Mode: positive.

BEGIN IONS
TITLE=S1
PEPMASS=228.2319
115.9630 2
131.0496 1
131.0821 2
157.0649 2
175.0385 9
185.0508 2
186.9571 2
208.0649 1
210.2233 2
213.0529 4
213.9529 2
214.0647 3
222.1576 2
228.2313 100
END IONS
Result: Ion formula probably C14H30NO+. This scan alone may not settle the call. RT = 9.5 min

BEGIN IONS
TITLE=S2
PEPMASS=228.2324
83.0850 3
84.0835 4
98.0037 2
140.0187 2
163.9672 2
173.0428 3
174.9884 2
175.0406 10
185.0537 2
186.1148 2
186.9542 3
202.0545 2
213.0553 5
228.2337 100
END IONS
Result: Ion formula probably C14H30NO+. This scan alone may not settle the call. RT = 9.4 min

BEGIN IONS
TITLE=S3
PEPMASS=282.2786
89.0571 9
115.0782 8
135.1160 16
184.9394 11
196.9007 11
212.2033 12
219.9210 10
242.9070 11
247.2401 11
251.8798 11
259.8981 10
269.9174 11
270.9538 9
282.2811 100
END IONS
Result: Ion formula probably C18H36NO+. RT = 9.5 min

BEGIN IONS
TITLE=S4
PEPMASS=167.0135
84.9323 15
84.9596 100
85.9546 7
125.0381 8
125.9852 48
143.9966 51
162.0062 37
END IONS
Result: Likely inorganic or metal-containing ion. Estimated probability 0.80. RT = 9.6 min

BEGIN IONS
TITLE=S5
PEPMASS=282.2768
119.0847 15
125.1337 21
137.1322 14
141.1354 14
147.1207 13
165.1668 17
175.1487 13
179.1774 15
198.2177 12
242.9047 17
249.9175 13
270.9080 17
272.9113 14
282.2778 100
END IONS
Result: The ion is C18H36NO+. This scan alone may not settle the call. RT = 9.6 min

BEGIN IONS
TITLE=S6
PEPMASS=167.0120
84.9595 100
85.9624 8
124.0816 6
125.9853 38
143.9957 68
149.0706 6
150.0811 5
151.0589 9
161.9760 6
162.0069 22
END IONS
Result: Likely inorganic or metal-containing ion. Estimated probability 0.80. RT = 9.6 min

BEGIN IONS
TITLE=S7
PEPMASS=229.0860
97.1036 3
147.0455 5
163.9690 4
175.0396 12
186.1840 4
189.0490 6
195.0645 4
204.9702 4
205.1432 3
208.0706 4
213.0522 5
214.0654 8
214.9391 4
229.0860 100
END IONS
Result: The ion is C14H13O3+. RT = 9.5 min

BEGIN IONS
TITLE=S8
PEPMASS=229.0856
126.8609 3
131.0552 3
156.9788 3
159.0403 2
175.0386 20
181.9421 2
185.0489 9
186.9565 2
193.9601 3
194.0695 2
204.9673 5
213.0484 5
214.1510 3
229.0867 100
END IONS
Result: Ion formula probably C14H13O3+. RT = 9.6 min

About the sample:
Sample origin: Citrus sinensis
Acquired on: maXis 4G
Preparation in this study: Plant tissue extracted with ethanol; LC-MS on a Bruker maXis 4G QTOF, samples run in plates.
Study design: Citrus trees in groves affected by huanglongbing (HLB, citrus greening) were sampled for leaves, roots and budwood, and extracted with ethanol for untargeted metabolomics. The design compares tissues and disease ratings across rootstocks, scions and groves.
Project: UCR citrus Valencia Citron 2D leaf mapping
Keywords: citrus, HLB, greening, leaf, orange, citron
